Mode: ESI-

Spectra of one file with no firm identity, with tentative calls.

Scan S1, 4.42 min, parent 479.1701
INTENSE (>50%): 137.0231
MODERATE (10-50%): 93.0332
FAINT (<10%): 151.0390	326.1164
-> Ion C27H27O8-, likely [M-H]- of C27H28O8; structure open.

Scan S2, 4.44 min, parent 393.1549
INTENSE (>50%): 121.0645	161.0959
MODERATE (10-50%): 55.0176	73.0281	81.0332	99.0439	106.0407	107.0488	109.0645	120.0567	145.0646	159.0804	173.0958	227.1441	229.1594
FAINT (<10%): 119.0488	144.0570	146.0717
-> Ion formula C20H25O8-; adduct and structure open. This scan alone may not settle the call.

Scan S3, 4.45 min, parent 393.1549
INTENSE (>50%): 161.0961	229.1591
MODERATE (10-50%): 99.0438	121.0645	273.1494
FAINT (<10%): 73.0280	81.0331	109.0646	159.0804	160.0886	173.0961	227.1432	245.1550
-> [M-H]- of C20H26O8; a weak lead is C=C1CC2OC(=O)C(C)C2C(CC(=O)O)(C(=O)OC)C1CCC(C)=CC(=O)O or something close to it.
Peaks: 273.1494 C17H21O3-; 245.1550 C16H21O2-; 229.1591 C16H21O-; 227.1432 C16H19O-
Structure candidates for C20H26O8 [M-H]-, most likely first: C=C1CC2OC(=O)C(C)C2C(CC(=O)O)(C(=O)OC)C1CCC(C)=CC(=O)O, p=0.43; Penicichrysogene A, C=C1CC2OC(=O)C(C)C2C(CC(=O)O)(C(=O)O)C1CCC(C)=CC(=O)OC, p=0.17; not listed, p=0.40

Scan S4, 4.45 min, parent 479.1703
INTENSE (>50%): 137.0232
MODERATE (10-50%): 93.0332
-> Ion C27H27O8-, likely [M-H]- of C27H28O8; structure open.

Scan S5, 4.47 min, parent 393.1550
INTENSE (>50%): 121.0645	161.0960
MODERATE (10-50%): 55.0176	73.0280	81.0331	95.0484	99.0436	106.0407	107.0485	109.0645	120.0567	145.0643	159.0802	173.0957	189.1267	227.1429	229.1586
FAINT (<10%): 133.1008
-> Ion formula C20H25O8-; adduct and structure open. This scan alone may not settle the call.

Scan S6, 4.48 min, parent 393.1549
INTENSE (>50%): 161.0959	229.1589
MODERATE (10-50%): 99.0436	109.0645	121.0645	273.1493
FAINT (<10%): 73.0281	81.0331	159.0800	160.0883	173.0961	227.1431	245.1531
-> [M-H]- of C20H26O8; a weak lead is C=C1CC2OC(=O)C(C)C2C(CC(=O)O)(C(=O)OC)C1CCC(C)=CC(=O)O or something close to it.
Peaks: 273.1493 C17H21O3-; 229.1589 C16H21O-; 227.1431 C16H19O-
Structure candidates for C20H26O8 [M-H]-, most likely first: C=C1CC2OC(=O)C(C)C2C(CC(=O)O)(C(=O)OC)C1CCC(C)=CC(=O)O, p=0.43; Penicichrysogene A, C=C1CC2OC(=O)C(C)C2C(CC(=O)O)(C(=O)O)C1CCC(C)=CC(=O)OC, p=0.17; not listed, p=0.40

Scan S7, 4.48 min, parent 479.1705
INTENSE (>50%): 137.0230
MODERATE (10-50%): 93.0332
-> Ion C27H27O8-, likely [M-H]- of C27H28O8; structure open.

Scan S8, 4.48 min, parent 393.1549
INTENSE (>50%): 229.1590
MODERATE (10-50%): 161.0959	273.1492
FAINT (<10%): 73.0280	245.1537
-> Ion C20H25O8-, likely [M-H]- of C20H26O8; structure open.
Peaks: 273.1492 C17H21O3-; 245.1537 C16H21O2-; 229.1590 C16H21O-
Structure candidates for C20H26O8 [M-H]-, most likely first: C=C1CC2OC(=O)C(C)C2C(CC(=O)O)(C(=O)OC)C1CCC(C)=CC(=O)O, p=0.43; Penicichrysogene A, C=C1CC2OC(=O)C(C)C2C(CC(=O)O)(C(=O)O)C1CCC(C)=CC(=O)OC, p=0.17; not listed, p=0.40

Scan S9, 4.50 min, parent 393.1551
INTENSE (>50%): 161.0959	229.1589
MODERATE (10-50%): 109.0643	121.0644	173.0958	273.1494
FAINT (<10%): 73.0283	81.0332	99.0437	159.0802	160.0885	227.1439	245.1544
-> [M-H]- of C20H26O8; a weak lead is C=C1CC2OC(=O)C(C)C2C(CC(=O)O)(C(=O)OC)C1CCC(C)=CC(=O)O or something close to it.
Peaks: 273.1494 C17H21O3-; 245.1544 C16H21O2-; 229.1589 C16H21O-; 227.1439 C16H19O-
Structure candidates for C20H26O8 [M-H]-, most likely first: C=C1CC2OC(=O)C(C)C2C(CC(=O)O)(C(=O)OC)C1CCC(C)=CC(=O)O, p=0.43; Penicichrysogene A, C=C1CC2OC(=O)C(C)C2C(CC(=O)O)(C(=O)O)C1CCC(C)=CC(=O)OC, p=0.17; not listed, p=0.40

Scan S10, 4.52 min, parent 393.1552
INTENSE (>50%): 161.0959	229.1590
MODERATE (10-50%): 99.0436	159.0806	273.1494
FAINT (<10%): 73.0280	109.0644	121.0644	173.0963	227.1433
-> Ion C20H25O8-, likely [M-H]- of C20H26O8; structure open.
Peaks: 273.1494 C17H21O3-; 229.1590 C16H21O-; 227.1433 C16H19O-; 173.0963 C12H13O-; 159.0806 C11H11O-
Structure candidates for C20H26O8 [M-H]-, most likely first: C=C1CC2OC(=O)C(C)C2C(CC(=O)O)(C(=O)OC)C1CCC(C)=CC(=O)O, p=0.43; Penicichrysogene A, C=C1CC2OC(=O)C(C)C2C(CC(=O)O)(C(=O)O)C1CCC(C)=CC(=O)OC, p=0.17; not listed, p=0.40

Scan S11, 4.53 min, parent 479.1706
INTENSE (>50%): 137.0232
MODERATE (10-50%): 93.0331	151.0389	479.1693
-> Ion C27H27O8-, likely [M-H]- of C27H28O8; structure open.

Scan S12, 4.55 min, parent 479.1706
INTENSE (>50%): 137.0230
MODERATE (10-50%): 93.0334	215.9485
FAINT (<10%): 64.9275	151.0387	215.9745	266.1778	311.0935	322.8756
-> Ion C27H27O8-, likely [M-H]- of C27H28O8; structure open.

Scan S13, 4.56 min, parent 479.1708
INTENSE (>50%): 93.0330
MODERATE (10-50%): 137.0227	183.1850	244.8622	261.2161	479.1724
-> Ion formula C27H27O8-; adduct and structure open. This scan alone may not settle the call. Some main peaks are unassigned, so the spectrum may be mixed.

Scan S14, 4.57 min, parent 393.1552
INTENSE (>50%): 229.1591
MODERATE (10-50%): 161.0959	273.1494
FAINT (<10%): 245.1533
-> Ion C20H25O8-, likely [M-H]- of C20H26O8; structure open.
Peaks: 273.1494 C17H21O3-; 229.1591 C16H21O-
Structure candidates for C20H26O8 [M-H]-, most likely first: C=C1CC2OC(=O)C(C)C2C(CC(=O)O)(C(=O)OC)C1CCC(C)=CC(=O)O, p=0.43; Penicichrysogene A, C=C1CC2OC(=O)C(C)C2C(CC(=O)O)(C(=O)O)C1CCC(C)=CC(=O)OC, p=0.17; not listed, p=0.40

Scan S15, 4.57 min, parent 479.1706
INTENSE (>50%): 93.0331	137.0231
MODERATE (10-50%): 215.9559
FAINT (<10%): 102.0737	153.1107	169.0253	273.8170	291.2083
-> Ion formula probably C27H27O8-.

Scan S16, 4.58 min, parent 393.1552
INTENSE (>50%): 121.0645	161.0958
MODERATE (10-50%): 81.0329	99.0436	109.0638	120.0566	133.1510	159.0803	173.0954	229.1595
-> Ion formula C20H25O8-; adduct and structure open. This scan alone may not settle the call.

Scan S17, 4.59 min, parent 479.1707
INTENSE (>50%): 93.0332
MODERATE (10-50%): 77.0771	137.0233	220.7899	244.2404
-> Ion C27H27O8-, likely [M-H]- of C27H28O8; structure open.

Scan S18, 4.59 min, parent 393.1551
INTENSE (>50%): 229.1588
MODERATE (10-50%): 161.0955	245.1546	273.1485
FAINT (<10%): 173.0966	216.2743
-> Ion C20H25O8-, likely [M-H]- of C20H26O8; structure open.
Peaks: 245.1546 C16H21O2-; 229.1588 C16H21O-; 173.0966 C12H13O-
Structure candidates for C20H26O8 [M-H]-, most likely first: C=C1CC2OC(=O)C(C)C2C(CC(=O)O)(C(=O)OC)C1CCC(C)=CC(=O)O, p=0.43; Penicichrysogene A, C=C1CC2OC(=O)C(C)C2C(CC(=O)O)(C(=O)O)C1CCC(C)=CC(=O)OC, p=0.17; not listed, p=0.40

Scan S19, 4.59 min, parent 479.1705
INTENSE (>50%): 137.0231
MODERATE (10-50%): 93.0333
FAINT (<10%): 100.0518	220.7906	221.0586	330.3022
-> Ion formula probably C27H27O8-.

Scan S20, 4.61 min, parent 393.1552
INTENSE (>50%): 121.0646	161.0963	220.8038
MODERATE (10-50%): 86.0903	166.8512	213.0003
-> Ion formula C20H25O8-; adduct and structure open. This scan alone may not settle the call. Some main peaks are unassigned, so the spectrum may be mixed.

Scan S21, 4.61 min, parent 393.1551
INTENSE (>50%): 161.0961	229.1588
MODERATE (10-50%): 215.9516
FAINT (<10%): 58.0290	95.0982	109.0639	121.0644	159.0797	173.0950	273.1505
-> Ion C20H25O8-, likely [M-H]- of C20H26O8; structure open.
Peaks: 273.1505 C17H21O3-; 229.1588 C16H21O-
Structure candidates for C20H26O8 [M-H]-, most likely first: C=C1CC2OC(=O)C(C)C2C(CC(=O)O)(C(=O)OC)C1CCC(C)=CC(=O)O, p=0.43; Penicichrysogene A, C=C1CC2OC(=O)C(C)C2C(CC(=O)O)(C(=O)O)C1CCC(C)=CC(=O)OC, p=0.17; not listed, p=0.40

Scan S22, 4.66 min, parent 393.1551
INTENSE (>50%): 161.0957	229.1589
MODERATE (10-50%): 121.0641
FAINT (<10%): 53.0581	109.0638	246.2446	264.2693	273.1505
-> Ion C20H25O8-, likely [M-H]- of C20H26O8; structure open.
Peaks: 273.1505 C17H21O3-; 229.1589 C16H21O-
Structure candidates for C20H26O8 [M-H]-, most likely first: C=C1CC2OC(=O)C(C)C2C(CC(=O)O)(C(=O)OC)C1CCC(C)=CC(=O)O, p=0.43; Penicichrysogene A, C=C1CC2OC(=O)C(C)C2C(CC(=O)O)(C(=O)O)C1CCC(C)=CC(=O)OC, p=0.17; not listed, p=0.40

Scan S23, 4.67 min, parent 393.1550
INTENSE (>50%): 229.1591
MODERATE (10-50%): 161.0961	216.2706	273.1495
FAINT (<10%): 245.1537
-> Ion C20H25O8-, likely [M-H]- of C20H26O8; structure open.
Peaks: 273.1495 C17H21O3-; 245.1537 C16H21O2-; 229.1591 C16H21O-
Structure candidates for C20H26O8 [M-H]-, most likely first: C=C1CC2OC(=O)C(C)C2C(CC(=O)O)(C(=O)OC)C1CCC(C)=CC(=O)O, p=0.43; Penicichrysogene A, C=C1CC2OC(=O)C(C)C2C(CC(=O)O)(C(=O)O)C1CCC(C)=CC(=O)OC, p=0.17; not listed, p=0.40

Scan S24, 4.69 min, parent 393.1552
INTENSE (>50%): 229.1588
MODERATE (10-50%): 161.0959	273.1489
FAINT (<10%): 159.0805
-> Ion C20H25O8-, likely [M-H]- of C20H26O8; structure open.
Peaks: 273.1489 C17H21O3-; 229.1588 C16H21O-
Structure candidates for C20H26O8 [M-H]-, most likely first: C=C1CC2OC(=O)C(C)C2C(CC(=O)O)(C(=O)OC)C1CCC(C)=CC(=O)O, p=0.43; Penicichrysogene A, C=C1CC2OC(=O)C(C)C2C(CC(=O)O)(C(=O)O)C1CCC(C)=CC(=O)OC, p=0.17; not listed, p=0.40

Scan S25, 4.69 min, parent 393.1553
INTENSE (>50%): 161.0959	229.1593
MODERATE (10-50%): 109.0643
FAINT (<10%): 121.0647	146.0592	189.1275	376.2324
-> [M-H]- of C20H26O8; a weak lead is C=C1CC2OC(=O)C(C)C2C(CC(=O)O)(C(=O)OC)C1CCC(C)=CC(=O)O or something close to it.
Peaks: 229.1593 C16H21O-
Structure candidates for C20H26O8 [M-H]-, most likely first: C=C1CC2OC(=O)C(C)C2C(CC(=O)O)(C(=O)OC)C1CCC(C)=CC(=O)O, p=0.43; Penicichrysogene A, C=C1CC2OC(=O)C(C)C2C(CC(=O)O)(C(=O)O)C1CCC(C)=CC(=O)OC, p=0.17; not listed, p=0.40
